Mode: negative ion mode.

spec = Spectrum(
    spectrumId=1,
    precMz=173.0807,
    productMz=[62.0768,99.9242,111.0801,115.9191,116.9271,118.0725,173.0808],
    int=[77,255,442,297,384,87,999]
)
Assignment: Reads as inorganic or metal-containing ion. Retention 1.8 min. Energy setting: 21.5.

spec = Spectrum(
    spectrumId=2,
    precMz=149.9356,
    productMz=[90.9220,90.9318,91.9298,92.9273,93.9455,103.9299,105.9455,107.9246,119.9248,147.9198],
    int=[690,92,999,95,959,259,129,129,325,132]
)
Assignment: Reads as inorganic or metal-containing ion. Retention 1.8 min. Energy setting: 21.5.

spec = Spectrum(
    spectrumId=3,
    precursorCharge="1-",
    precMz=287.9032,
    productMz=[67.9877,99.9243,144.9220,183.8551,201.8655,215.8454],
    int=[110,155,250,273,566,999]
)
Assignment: Reads as inorganic or metal-containing ion. Retention 2.0 min. Energy setting: 21.5.

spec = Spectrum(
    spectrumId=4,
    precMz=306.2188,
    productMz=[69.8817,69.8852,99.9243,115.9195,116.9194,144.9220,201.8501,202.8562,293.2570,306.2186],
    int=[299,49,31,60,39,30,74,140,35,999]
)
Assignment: Composition C16H33O3S-; not identified further. What was isolated is the M+1 isotope of that ion. Retention 2.0 min. Energy setting: 21.5.

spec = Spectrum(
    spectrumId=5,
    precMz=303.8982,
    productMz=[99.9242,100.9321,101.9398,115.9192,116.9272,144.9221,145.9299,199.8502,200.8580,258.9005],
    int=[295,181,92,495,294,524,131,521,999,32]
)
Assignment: Reads as inorganic or metal-containing ion. Retention 2.0 min. Energy setting: 21.5.

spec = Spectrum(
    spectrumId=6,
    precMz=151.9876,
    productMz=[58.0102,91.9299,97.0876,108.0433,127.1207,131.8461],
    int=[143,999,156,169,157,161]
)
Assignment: Reads as inorganic or metal-containing ion. This scan alone may not settle the call. Retention 1.9 min. Energy setting: 21.5.

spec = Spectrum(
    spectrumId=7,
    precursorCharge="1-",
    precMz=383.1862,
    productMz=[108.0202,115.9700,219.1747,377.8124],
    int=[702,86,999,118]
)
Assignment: Ion formula probably C23H27O5-. This scan alone may not settle the call. Retention 1.9 min. Energy setting: 21.5.

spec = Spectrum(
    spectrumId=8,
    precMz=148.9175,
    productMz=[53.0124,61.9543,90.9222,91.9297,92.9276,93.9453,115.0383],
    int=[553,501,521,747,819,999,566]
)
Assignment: Reads as inorganic or metal-containing ion. Retention 1.8 min. Energy setting: 21.5.

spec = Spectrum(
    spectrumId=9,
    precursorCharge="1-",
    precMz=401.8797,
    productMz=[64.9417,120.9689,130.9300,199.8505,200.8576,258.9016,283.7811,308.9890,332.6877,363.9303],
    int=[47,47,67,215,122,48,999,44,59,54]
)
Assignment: Reads as inorganic or metal-containing ion. Retention 1.9 min. Energy setting: 21.5.

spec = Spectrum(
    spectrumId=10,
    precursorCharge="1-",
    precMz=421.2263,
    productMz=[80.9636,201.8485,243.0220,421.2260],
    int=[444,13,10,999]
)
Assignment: Ion C20H37O7S-, likely [M-H]- of C20H38O7S; structure open. Retention 1.9 min. Energy setting: 21.5.

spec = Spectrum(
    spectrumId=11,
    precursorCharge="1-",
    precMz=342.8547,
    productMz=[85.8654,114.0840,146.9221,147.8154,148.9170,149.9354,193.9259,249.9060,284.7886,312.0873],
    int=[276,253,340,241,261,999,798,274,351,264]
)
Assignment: Reads as inorganic or metal-containing ion. Retention 1.9 min. Energy setting: 21.5.

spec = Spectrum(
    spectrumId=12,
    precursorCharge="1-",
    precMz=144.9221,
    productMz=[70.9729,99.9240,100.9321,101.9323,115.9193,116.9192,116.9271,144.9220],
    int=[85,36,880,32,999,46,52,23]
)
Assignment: Reads as inorganic or metal-containing ion. Retention 1.8 min. Energy setting: 21.5.

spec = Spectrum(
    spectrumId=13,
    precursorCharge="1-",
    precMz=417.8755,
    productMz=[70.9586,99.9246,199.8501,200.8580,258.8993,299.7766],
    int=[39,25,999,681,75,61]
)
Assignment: Reads as inorganic or metal-containing ion. Retention 2.0 min. Energy setting: 21.5.

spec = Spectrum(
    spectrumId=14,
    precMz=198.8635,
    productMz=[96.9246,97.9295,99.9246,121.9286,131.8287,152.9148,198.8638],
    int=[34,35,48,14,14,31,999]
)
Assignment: Reads as inorganic or metal-containing ion. Retention 2.0 min. Energy setting: 21.5.

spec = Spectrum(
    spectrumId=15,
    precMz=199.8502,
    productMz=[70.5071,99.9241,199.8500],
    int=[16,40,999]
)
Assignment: Reads as inorganic or metal-containing ion. This scan alone may not settle the call. Retention 2.0 min. Energy setting: 21.5.

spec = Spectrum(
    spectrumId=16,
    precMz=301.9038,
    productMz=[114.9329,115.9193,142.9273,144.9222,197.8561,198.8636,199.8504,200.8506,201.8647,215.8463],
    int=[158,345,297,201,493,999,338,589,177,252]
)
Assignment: Reads as inorganic or metal-containing ion. Retention 2.0 min. Energy setting: 21.5.

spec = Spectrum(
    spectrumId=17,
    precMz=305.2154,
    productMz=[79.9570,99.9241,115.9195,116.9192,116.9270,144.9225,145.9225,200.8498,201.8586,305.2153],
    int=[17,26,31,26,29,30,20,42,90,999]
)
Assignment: Ion formula probably C16H33O3S-. Retention 1.9 min. Energy setting: 21.5.

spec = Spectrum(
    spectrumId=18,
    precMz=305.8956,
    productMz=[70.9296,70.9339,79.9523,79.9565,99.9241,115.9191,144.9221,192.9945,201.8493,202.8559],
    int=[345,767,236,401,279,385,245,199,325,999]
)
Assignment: Reads as inorganic or metal-containing ion. The spectrum may be mixed. Retention 2.0 min. Energy setting: 21.5.

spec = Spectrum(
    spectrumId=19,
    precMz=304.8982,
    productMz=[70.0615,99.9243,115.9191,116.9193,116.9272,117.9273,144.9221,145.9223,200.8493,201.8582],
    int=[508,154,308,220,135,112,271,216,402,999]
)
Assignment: Reads as inorganic or metal-containing ion. The spectrum may be mixed. Retention 1.9 min. Energy setting: 21.5.

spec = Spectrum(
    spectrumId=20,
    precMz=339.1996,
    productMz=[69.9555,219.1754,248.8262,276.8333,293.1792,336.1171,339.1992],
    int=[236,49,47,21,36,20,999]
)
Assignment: Composition C19H31O3S-; not identified further. This scan alone may not settle the call. Retention 2.0 min. Energy setting: 21.5.

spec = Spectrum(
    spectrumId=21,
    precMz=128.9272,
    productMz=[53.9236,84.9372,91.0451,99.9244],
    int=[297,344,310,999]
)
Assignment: Reads as inorganic or metal-containing ion. The spectrum may be mixed. Retention 1.9 min. Energy setting: 21.5.

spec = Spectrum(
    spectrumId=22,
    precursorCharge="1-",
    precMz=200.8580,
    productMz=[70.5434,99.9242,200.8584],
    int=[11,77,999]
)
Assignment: Reads as inorganic or metal-containing ion. This scan alone may not settle the call. Retention 2.0 min. Energy setting: 21.5.

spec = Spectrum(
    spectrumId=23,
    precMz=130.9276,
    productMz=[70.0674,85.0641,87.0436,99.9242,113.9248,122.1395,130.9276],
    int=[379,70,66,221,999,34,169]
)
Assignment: Reads as inorganic or metal-containing ion. Retention 1.9 min. Energy setting: 21.5.

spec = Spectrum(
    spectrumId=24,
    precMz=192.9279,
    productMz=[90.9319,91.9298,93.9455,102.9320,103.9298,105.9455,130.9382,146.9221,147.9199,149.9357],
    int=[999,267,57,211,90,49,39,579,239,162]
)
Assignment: Reads as inorganic or metal-containing ion. Retention 1.8 min. Energy setting: 21.5.

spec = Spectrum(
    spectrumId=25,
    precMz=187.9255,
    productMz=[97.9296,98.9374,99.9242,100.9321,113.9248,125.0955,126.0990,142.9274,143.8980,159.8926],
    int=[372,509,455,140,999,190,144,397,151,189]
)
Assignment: Reads as inorganic or metal-containing ion. Retention 1.9 min. Energy setting: 21.5.

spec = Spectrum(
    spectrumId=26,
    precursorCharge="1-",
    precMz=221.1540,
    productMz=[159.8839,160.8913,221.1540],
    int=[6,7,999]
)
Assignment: Ion formula probably C14H21O2-. This scan alone may not settle the call. Retention 1.8 min. Energy setting: 21.5.

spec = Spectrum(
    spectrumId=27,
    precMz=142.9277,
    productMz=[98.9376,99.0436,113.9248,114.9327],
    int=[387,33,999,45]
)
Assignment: Reads as inorganic or metal-containing ion. This scan alone may not settle the call. Retention 1.8 min. Energy setting: 21.5.

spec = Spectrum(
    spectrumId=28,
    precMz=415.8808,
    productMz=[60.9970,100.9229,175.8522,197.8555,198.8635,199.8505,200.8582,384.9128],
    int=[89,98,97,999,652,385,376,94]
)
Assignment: Reads as inorganic or metal-containing ion. Retention 2.0 min. Energy setting: 21.5.

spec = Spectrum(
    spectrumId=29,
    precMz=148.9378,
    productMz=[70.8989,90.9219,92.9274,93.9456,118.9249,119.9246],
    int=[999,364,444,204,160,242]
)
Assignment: Reads as inorganic or metal-containing ion. The spectrum may be mixed. Retention 1.9 min. Energy setting: 21.5.

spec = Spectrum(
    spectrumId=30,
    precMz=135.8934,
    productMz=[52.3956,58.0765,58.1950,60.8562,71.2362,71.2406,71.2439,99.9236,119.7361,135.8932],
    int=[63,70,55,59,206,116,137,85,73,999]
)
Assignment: Reads as inorganic or metal-containing ion. This scan alone may not settle the call. Retention 1.9 min. Energy setting: 21.5.

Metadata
Organism or sample type: Solanum lycopersicum
Acquired on: Thermo Q Exactive Plus Orbitrap
Sample metadata: strain: Moneymaker; treatment: control (no waterlogging); method: C30 reversed phase, negative mode; extract: isopropanol/chloroform/methanol lipid extraction; material: roots; chromatography: Reversed phase; Thermo Accucore C30 (150 x 2.1mm,2.6um)
Data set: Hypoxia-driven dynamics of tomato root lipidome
